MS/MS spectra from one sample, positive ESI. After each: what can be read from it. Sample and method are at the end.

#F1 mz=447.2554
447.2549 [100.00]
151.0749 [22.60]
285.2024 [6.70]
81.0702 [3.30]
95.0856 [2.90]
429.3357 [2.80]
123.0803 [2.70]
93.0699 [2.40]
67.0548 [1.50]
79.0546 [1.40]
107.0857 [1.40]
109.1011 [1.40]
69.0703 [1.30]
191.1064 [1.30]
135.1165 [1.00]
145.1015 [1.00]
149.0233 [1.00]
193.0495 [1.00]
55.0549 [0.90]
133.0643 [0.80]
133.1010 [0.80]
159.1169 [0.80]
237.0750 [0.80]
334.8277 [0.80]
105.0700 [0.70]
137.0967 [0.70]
Neutral losses: C6H10O5 to 285.2024. Low-mass fragments fit 123.0803 C8H11O+, 109.1011 C8H13+, 107.0857 C8H11+, 95.0856 C7H11+, 93.0699 C7H9+, 81.0702 C6H9+, 79.0546 C6H7+, 69.0703 C5H9+. Formula candidates: C20H40NaO9+ (score 0.25, explains 84%). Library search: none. CE 27.5.

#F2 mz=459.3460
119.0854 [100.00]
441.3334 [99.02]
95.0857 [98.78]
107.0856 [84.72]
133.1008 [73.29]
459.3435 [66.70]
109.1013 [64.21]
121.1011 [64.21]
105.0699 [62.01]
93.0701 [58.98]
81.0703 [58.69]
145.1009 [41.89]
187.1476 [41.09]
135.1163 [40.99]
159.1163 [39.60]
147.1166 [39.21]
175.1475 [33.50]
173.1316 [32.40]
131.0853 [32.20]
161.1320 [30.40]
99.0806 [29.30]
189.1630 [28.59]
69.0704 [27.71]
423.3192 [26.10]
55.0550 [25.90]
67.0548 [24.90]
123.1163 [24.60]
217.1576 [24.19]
Low-mass fragments fit 161.1320 C12H17+, 159.1163 C12H15+, 147.1166 C11H15+, 145.1009 C11H13+, 135.1163 C10H15+, 133.1008 C10H13+, 131.0853 C10H11+, 123.1163 C9H15+, 121.1011 C9H13+, 119.0854 C9H11+, 109.1013 C8H13+, 107.0856 C8H11+, 105.0699 C8H9+, 99.0806 C6H11O+, 95.0857 C7H11+, 93.0701 C7H9+, 81.0703 C6H9+. Formula: undetermined. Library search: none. CE 27.5.

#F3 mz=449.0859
339.0487 [100.00] (C18H11O7+ loss of C6H6O2)
311.0539 [40.21] (C17H11O6+ loss of C7H6O3)
449.0855 [11.80] (precursor)
287.0540 [7.60] (C15H11O6+ loss of C9H6O3)
177.0177 [6.30] (C9H5O4+)
205.0129 [5.70]
283.0594 [4.40] (C16H11O5+ loss of C8H6O4)
167.0335 [3.20]
135.0438 [3.10]
Best ion formula, uncertain: C24H17O9+. Confidence 0.81. CE 27.5.

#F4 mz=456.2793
85.0288 [100.00] (C4H5O2+)
73.0289 [81.40] (C3H5O2+)
97.0286 [54.10] (C5H5O2+)
69.0340 [38.99] (C4H5O+)
145.0491 [32.10] (C6H9O4+)
127.0387 [23.90] (C6H7O3+)
57.0342 [22.20] (C3H5O+)
115.0389 [20.61] (C5H7O3+)
133.0492 [20.40] (C5H9O4+)
61.0290 [16.00] (C2H5O2+)
163.0595 [13.79] (C6H11O5+)
81.0338 [10.50] (C5H5O+)
55.0186 [10.10] (C3H3O+)
109.0284 [7.90] (C6H5O2+)
59.0498 [6.70] (C3H7O+)
87.0445 [5.90] (C4H7O2+)
99.0441 [4.60] (C5H7O2+)
91.0393 [4.50] (C3H7O3+)
241.0688 [4.30]
71.0133 [4.20] (C3H3O2+)
95.0858 [3.90]
259.0808 [3.90]
119.0856 [3.70]
103.0391 [3.30]
223.0595 [3.10]
[M+NH4]+ of C20H38O10; a weak lead is CCCCCCCCOC1OC(COC2OC(C)C(O)C(O)C2O)C(O)C(O)C1O or something close to it. Confidence 0.52. CE 27.5.

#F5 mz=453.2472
135.0800 [100.00] (C9H11O+)
291.1943 [50.68] (C18H27O3+ loss of C6H10O5)
165.0904 [38.31] (C10H13O2+)
123.0802 [33.79] (C8H11O+)
95.0856 [30.69] (C7H11+)
119.0853 [30.20] (C9H11+)
107.0855 [22.80] (C8H11+)
273.1839 [21.50] (C18H25O2+ loss of C6H12O6)
93.0700 [21.40] (C7H9+)
173.1320 [20.30] (C13H17+)
105.0699 [20.20] (C8H9+)
133.1007 [20.00] (C10H13+)
145.1008 [19.20] (C11H13+)
81.0702 [18.70] (C6H9+)
137.0956 [17.00] (C9H13O+)
131.0853 [16.30] (C10H11+)
173.0956 [15.80] (C12H13O+)
121.0645 [15.00] (C8H9O+)
121.1010 [14.50] (C9H13+)
159.0798 [14.20] (C11H11O+)
161.0954 [14.00] (C11H13O+)
91.0543 [12.60] (C7H7+)
79.0545 [12.40] (C6H7+)
85.0287 [11.10] (C4H5O2+)
157.1005 [11.10] (C12H13+)
147.0801 [10.10] (C10H11O+)
215.1423 [9.70] (C15H19O+)
69.0340 [9.50] (C4H5O+)
Ion C24H37O8+, likely [M+H]+ of C24H36O8; structure open. Confidence 0.88. CE 27.5.

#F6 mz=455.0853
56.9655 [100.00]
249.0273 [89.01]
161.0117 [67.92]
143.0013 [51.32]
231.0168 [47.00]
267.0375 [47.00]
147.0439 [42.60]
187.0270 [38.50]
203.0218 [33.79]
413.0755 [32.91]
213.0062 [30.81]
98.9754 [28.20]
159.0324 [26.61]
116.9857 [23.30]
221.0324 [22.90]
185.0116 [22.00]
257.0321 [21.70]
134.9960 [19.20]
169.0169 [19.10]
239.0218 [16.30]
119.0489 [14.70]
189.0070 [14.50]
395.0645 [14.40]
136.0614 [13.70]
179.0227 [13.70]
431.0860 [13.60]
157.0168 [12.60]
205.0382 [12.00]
Neutral losses: C2H2O to 413.0755, C2H4O2 to 395.0645. Low-mass fragments fit 136.0614 C5H6N5+. Formula: undetermined. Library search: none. CE 27.5.

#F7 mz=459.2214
109.1012 [100.00] (C8H13+)
135.1165 [80.42] (C10H15+)
211.1685 [43.99] (C13H23O2+)
193.1580 [37.99] (C13H21O+)
95.0857 [33.59] (C7H11+)
119.0854 [29.59] (C9H11+)
175.1474 [25.71] (C13H19+)
107.0857 [23.21] (C8H11+)
81.0702 [19.90] (C6H9+)
137.0955 [17.70] (C9H13O+)
67.0548 [16.80] (C5H7+)
133.1008 [15.80] (C10H13+)
123.0802 [15.50] (C8H11O+)
121.1011 [15.10] (C9H13+)
85.0289 [14.29] (C4H5O2+)
69.0341 [13.20] (C4H5O+)
69.0705 [12.70] (C5H9+)
83.0496 [11.10] (C5H7O+)
151.1475 [10.30] (C11H19+)
109.0650 [10.10] (C7H9O+)
55.0549 [8.20] (C4H7+)
93.0701 [7.90] (C7H9+)
123.1164 [7.70] (C9H15+)
83.0860 [7.00] (C6H11+)
151.1110 [7.00] (C10H15O+)
87.0081 [6.50] (C3H3O3+)
105.0700 [5.10] (C8H9+)
149.1322 [5.00] (C11H17+)
[M+H]+ of C22H34O10; a weak lead is CC1=CC(=O)CC(C)(C)C1CCC(C)OC1OC(COC(=O)CC(=O)O)C(O)C(O)C1O or something close to it. Confidence 0.67. CE 27.5.
Possible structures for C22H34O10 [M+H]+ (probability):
  67% CC1=CC(=O)CC(C)(C)C1CCC(C)OC1OC(COC(=O)CC(=O)O)C(O)C(O)C1O
  33% other

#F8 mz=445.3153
95.0856 [100.00] (C7H11+)
69.0704 [93.70] (C5H9+)
81.0702 [87.11] (C6H9+)
67.0548 [68.60] (C5H7+)
55.0550 [67.68] (C4H7+)
93.0700 [66.41] (C7H9+)
83.0859 [64.01] (C6H11+)
315.2515 [58.11] (C18H35O4+ loss of C6H10O3)
445.3154 [49.51] (precursor)
121.1006 [48.19] (C9H13+)
57.0705 [44.19] (C4H9+)
57.0342 [40.21] (C3H5O+)
107.0854 [39.50] (C8H11+)
97.1013 [38.31] (C7H13+)
109.1012 [34.20] (C8H13+)
371.2782 [32.20] (C21H39O5+ loss of C3H6O2)
135.1169 [31.01] (C10H15+)
79.0546 [29.71] (C6H7+)
353.2668 [22.20]
149.1324 [21.20] (C11H17+)
97.0649 [20.90] (C6H9O+)
71.0860 [20.20] (C5H11+)
123.1168 [18.99] (C9H15+)
105.0700 [17.20] (C8H9+)
111.0806 [16.20] (C7H11O+)
427.3035 [14.29] (C24H43O6+ loss of H2O)
119.0851 [14.10] (C9H11+)
145.1006 [13.60] (C11H13+)
Best ion formula, uncertain: C24H45O7+. Confidence 0.61. CE 27.5.

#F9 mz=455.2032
455.2022 [100.00] (precursor)
137.0957 [36.30] (C9H13O+)
293.1709 [10.20]
107.0857 [8.10] (C8H11+)
109.1012 [7.80] (C8H13+)
93.0701 [6.10] (C7H9+)
119.0853 [6.00] (C9H11+)
177.0539 [5.10] (C10H9O3+)
145.0284 [4.90] (C9H5O2+)
67.0547 [4.20] (C5H7+)
69.0339 [4.20] (C4H5O+)
85.0286 [4.20] (C4H5O2+)
95.0857 [4.20] (C7H11+)
109.0647 [4.20] (C7H9O+)
81.0701 [4.00] (C6H9+)
105.0697 [3.50] (C8H9+)
275.1993 [3.20] (C18H27O2+ loss of C6H5NaO5)
121.1007 [3.00] (C9H13+)
79.0545 [2.80] (C6H7+)
95.0493 [2.80] (C6H7O+)
293.2066 [1.90]
71.0495 [1.60] (C4H7O+)
55.0549 [1.50] (C4H7+)
97.0646 [1.50] (C6H9O+)
117.0331 [1.50] (C8H5O+)
123.0803 [1.50] (C8H11O+)
131.0850 [1.50] (C10H11+)
159.1163 [1.50] (C12H15+)
Best ion formula, uncertain: C24H32NaO7+. Confidence 0.83. CE 27.5.

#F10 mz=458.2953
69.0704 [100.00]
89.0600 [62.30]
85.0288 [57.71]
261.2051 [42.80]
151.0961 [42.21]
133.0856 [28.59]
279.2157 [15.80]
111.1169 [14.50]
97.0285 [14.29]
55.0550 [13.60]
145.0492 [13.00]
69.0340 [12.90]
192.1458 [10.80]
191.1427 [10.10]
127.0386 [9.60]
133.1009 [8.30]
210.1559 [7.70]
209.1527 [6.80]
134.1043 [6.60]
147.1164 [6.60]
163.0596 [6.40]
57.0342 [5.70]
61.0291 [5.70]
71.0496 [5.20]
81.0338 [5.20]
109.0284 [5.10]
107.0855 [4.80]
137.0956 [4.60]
Low-mass fragments fit 147.1164 C11H15+, 133.1009 C10H13+, 133.0856 C6H13O3+, 127.0386 C6H7O3+, 111.1169 C8H15+, 109.0284 C6H5O2+, 97.0285 C5H5O2+, 89.0600 C4H9O2+, 85.0288 C4H5O2+, 81.0338 C5H5O+, 71.0496 C4H7O+. Commonly read as 133.0856 (polyethylene glycol unit), 89.0600 (polyethylene glycol unit), though other structures fit. Formula: undetermined. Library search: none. CE 27.5.

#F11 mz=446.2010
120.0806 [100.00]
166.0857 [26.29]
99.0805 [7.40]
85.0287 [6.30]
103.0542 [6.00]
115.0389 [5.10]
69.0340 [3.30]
Formula candidates: C20H32NO10+ (score 0.89, explains 97%). The first would be C20H28O10 as [M+NH4]+. If C20H32NO10+: assigned ions: 166.0857 C9H12NO2+, 115.0389 C5H7O3+, 103.0542 C8H7+, 99.0805 C6H11O+, 85.0287 C4H5O2+. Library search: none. CE 27.5.

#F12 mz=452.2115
93.0700 [100.00] (C7H9+)
111.0804 [52.29] (C7H11O+)
81.0702 [48.19] (C6H9+)
169.1216 [37.89] (C10H17O2+)
151.1112 [30.91] (C10H15O+)
105.0699 [28.91] (C8H9+)
59.0498 [28.10] (C3H7O+)
133.1008 [26.20] (C10H13+)
191.0333 [23.10] (C10H7O4+)
91.0545 [22.50] (C7H7+)
107.0855 [20.61] (C8H11+)
187.1324 [19.10] (C10H19O3+)
123.1166 [18.51] (C9H15+)
147.0435 [16.39] (C9H7O2+)
85.0287 [16.30] (C4H5O2+)
69.0340 [15.50] (C4H5O+)
121.1010 [14.29] (C9H13+)
97.0648 [14.20] (C6H9O+)
87.0444 [14.00] (C4H7O2+)
95.0856 [13.70] (C7H11+)
71.0496 [13.50] (C4H7O+)
163.0383 [13.20] (C9H7O3+)
97.0286 [13.00] (C5H5O2+)
109.1011 [12.60] (C8H13+)
79.0546 [12.20] (C6H7+)
123.0437 [11.40] (C7H7O2+)
260.0990 [11.40]
67.0548 [11.30] (C5H7+)
Best ion formula, uncertain: C19H34NO11+. Confidence 0.59. CE 27.5.

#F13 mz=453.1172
191.0333 [100.00] (C10H7O4+)
123.0439 [60.11] (C7H7O2+)
163.0386 [41.99] (C9H7O3+)
137.0231 [32.59] (C7H5O3+)
343.0802 [29.39] (C18H15O7+ loss of C6H6O2)
147.0436 [26.71] (C9H7O2+)
135.0438 [23.30] (C8H7O2+)
301.0698 [17.60] (C16H13O6+ loss of C8H8O3)
100.1122 [14.20]
119.0490 [10.00] (C8H7O+)
165.0543 [9.60] (C9H9O3+)
259.0590 [8.90] (C14H11O5+ loss of C10H10O4)
161.0596 [8.60] (C10H9O2+)
79.0547 [7.90] (C6H7+)
207.0282 [7.50] (C10H7O5+)
145.0280 [6.30] (C9H5O2+)
313.0709 [6.30] (C17H13O6+ loss of C7H8O3)
107.0492 [6.20] (C7H7O+)
260.0990 [6.20]
55.0550 [5.80] (C4H7+)
207.0649 [5.60] (C11H11O4+)
83.0858 [4.80] (C6H11+)
182.1535 [4.80]
203.0336 [4.30] (C11H7O4+)
143.0491 [4.10] (C10H7O+)
411.1063 [4.10] (C22H19O8+ loss of C2H2O)
179.0335 [4.00] (C9H7O4+)
81.0703 [3.90]
[M+H]+ of C24H20O9; best candidate, uncertain: Cinchonain-Ib, O=C1CC(c2ccc(O)c(O)c2)c2c(cc(O)c3c2OC(c2ccc(O)c(O)c2)C(O)C3)O1. Confidence 0.65. CE 27.5.
Possible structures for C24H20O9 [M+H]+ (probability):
  65% Cinchonain-Ib, O=C1CC(c2ccc(O)c(O)c2)c2c(cc(O)c3c2OC(c2ccc(O)c(O)c2)C(O)C3)O1
  5% cinchonain Id, O=C1CC(c2ccc(O)c(O)c2)c2c(O)cc3c(c2O1)CC(O)C(c1ccc(O)c(O)c1)O3
  4% O=C1CC(c2ccc(O)c(O)c2)c2c(cc3c(c2O)CC(O)C(c2ccc(O)c(O)c2)O3)O1
  26% other

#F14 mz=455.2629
137.0956 [100.00] (C9H13O+)
119.0854 [92.92] (C9H11+)
133.1008 [88.18] (C10H13+)
93.0700 [85.01] (C7H9+)
293.2099 [83.20] (C18H29O3+ loss of C6H10O5)
121.1010 [77.78] (C9H13+)
155.1059 [75.88] (C9H15O2+)
275.1997 [69.68] (C18H27O2+ loss of C6H12O6)
95.0858 [66.02] (C7H11+)
105.0699 [65.92] (C8H9+)
109.1012 [62.11] (C8H13+)
81.0703 [61.52] (C6H9+)
107.0856 [59.81] (C8H11+)
91.0543 [43.70] (C7H7+)
145.1005 [42.90] (C11H13+)
79.0545 [42.80] (C6H7+)
67.0548 [42.70] (C5H7+)
55.0550 [37.89] (C4H7+)
57.0341 [36.40] (C3H5O+)
149.0952 [34.69] (C10H13O+)
83.0495 [34.50] (C5H7O+)
173.1326 [33.79] (C13H17+)
131.0851 [33.50] (C10H11+)
85.0287 [28.49] (C4H5O2+)
147.1163 [27.71] (C11H15+)
121.0643 [26.61] (C8H9O+)
135.0800 [25.10] (C9H11O+)
159.1163 [25.00] (C12H15+)
Ion C24H39O8+, likely [M+H]+ of C24H38O8; structure open. Confidence 0.73. CE 27.5.

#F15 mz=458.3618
423.3241 [100.00] (C29H43O2+ loss of H2O + NH3)
441.3294 [56.98]
121.0646 [56.88] (C8H9O+)
89.0599 [52.29]
315.1792 [51.51]
105.0700 [50.29] (C8H9+)
119.0853 [48.71] (C9H11+)
107.0856 [43.51] (C8H11+)
93.0701 [39.79] (C7H9+)
71.0860 [38.11] (C5H11+)
95.0857 [31.49] (C7H11+)
163.1112 [31.20] (C11H15O+)
121.1010 [30.49] (C9H13+)
205.1576 [27.49] (C14H21O+)
131.0851 [27.29] (C10H11+)
57.0706 [23.30] (C4H9+)
91.0543 [21.90] (C7H7+)
203.1425 [21.20] (C14H19O+)
145.1009 [20.80] (C11H13+)
133.1007 [19.90] (C10H13+)
81.0702 [18.10] (C6H9+)
133.0858 [17.60]
147.1161 [17.50] (C11H15+)
173.1325 [15.80] (C13H17+)
175.1476 [15.80] (C13H19+)
187.1477 [15.50] (C14H19+)
405.3142 [15.41] (C29H41O+ loss of 2 H2O + NH3)
109.1014 [15.20] (C8H13+)
Best ion formula, uncertain: C29H48NO3+. Confidence 0.78. CE 27.5.

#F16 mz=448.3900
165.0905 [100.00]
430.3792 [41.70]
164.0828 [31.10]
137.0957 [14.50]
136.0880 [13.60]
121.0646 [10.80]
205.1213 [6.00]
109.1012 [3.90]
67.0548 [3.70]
Neutral losses: H2O to 430.3792. Formula candidates: C27H50N3O2+ (score 0.60, explains 96%). The first would be C27H49N3O2 as [M+H]+. If C27H50N3O2+: main product ions: 430.3792 C27H48N3O+, 205.1213 C13H17O2+, 165.0905 C10H13O2+, 137.0957 C9H13O+, 121.0646 C8H9O+. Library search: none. CE 27.5.

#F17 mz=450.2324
93.0701 [100.00] (C7H9+)
81.0703 [89.60] (C6H9+)
105.0700 [66.21] (C8H9+)
253.1428 [60.21] (C14H21O4+ loss of C6H15NO6)
97.0650 [60.01] (C6H9O+)
121.0647 [58.89] (C8H9O+)
147.1164 [58.50] (C11H15+)
235.1323 [57.08] (C14H19O3+)
107.0856 [55.52] (C8H11+)
95.0858 [54.98] (C7H11+)
217.1219 [54.79] (C14H17O2+)
161.1322 [48.90] (C12H17+)
288.0578 [43.90]
119.0854 [40.89] (C9H11+)
111.0804 [37.01] (C7H11O+)
157.0856 [35.30] (C8H13O3+)
79.0546 [33.79] (C6H7+)
121.1010 [32.59] (C9H13+)
109.0648 [30.20] (C7H9O+)
175.1114 [30.10] (C12H15O+)
133.1009 [29.59] (C10H13+)
199.1115 [29.49] (C14H15O+)
153.1269 [28.10] (C10H17O+)
91.0545 [26.39] (C7H7+)
189.1269 [26.10] (C13H17O+)
139.0752 [25.49] (C8H11O2+)
69.0704 [25.39] (C5H9+)
157.1008 [25.39] (C12H13+)
Best ion formula, uncertain: C20H36NO10+. Confidence 0.57. CE 27.5.

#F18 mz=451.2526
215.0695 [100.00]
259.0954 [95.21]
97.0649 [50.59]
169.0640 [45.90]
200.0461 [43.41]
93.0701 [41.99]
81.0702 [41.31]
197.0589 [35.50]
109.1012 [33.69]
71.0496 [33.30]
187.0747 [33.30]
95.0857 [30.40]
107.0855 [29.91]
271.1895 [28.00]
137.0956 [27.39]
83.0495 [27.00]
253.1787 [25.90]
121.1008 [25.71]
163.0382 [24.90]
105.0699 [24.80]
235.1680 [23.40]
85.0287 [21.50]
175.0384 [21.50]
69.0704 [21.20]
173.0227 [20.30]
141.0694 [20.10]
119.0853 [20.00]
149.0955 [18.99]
Neutral losses: C6H12O6 to 271.1895. Low-mass fragments fit 141.0694 C11H9+, 137.0956 C9H13O+, 121.1008 C9H13+, 119.0853 C9H11+, 109.1012 C8H13+, 107.0855 C8H11+, 105.0699 C8H9+, 97.0649 C6H9O+, 95.0857 C7H11+, 93.0701 C7H9+, 85.0287 C4H5O2+, 83.0495 C5H7O+, 81.0702 C6H9+, 71.0496 C4H7O+, 69.0704 C5H9+. Formula: undetermined. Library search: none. CE 27.5.

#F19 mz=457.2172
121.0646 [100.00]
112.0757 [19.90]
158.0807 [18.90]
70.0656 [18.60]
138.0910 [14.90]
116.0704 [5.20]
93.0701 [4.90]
Formula candidates: C21H33N2O9+ (score 0.75, explains 100%). If C21H33N2O9+: fragment formulas: 158.0807 C7H12NO3+, 138.0910 C8H12NO+, 121.0646 C8H9O+, 116.0704 C5H10NO2+, 112.0757 C6H10NO+, 93.0701 C7H9+, 70.0656 C4H8N+. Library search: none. CE 27.5.

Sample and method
Species named by the depositors: Nerium oleander
Instrument: Q Exactive
Title: Reference metabolome of Nerium oleander, several tissues, redundant spectra removed
